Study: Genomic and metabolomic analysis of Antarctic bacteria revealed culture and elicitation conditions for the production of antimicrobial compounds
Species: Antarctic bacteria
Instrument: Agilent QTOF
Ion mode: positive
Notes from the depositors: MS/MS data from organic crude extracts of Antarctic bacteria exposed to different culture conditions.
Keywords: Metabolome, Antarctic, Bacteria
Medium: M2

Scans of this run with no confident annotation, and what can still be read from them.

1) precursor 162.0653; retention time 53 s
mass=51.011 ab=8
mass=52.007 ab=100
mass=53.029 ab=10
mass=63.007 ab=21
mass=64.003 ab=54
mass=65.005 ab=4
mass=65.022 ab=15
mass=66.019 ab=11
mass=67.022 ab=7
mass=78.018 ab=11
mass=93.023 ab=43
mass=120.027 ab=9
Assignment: The ion is C8H8N3O+. A better scan would help confirm this. Much of the strong signal is not assigned to this ion.

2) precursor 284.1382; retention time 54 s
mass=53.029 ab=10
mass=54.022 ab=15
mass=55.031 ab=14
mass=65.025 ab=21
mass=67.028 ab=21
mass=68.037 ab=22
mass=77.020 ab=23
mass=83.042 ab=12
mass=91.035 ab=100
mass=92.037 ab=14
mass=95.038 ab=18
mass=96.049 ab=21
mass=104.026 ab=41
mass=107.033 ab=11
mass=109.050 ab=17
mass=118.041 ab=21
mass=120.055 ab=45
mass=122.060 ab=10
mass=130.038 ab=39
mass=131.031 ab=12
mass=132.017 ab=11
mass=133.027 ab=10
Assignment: Best ion formula, uncertain: C16H18N3O2+. A better scan would help confirm this. Much of the strong signal is not assigned to this ion.

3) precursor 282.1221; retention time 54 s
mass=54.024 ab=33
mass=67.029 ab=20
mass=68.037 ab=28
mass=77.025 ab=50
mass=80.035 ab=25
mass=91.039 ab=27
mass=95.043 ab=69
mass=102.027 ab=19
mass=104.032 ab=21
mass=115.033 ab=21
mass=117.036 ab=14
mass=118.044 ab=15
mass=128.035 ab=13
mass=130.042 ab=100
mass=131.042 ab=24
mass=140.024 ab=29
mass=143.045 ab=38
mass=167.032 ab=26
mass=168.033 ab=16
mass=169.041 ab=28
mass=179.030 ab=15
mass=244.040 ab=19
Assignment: The ion is C16H16N3O2+. A better scan would help confirm this. Much of the strong signal is not assigned to this ion.
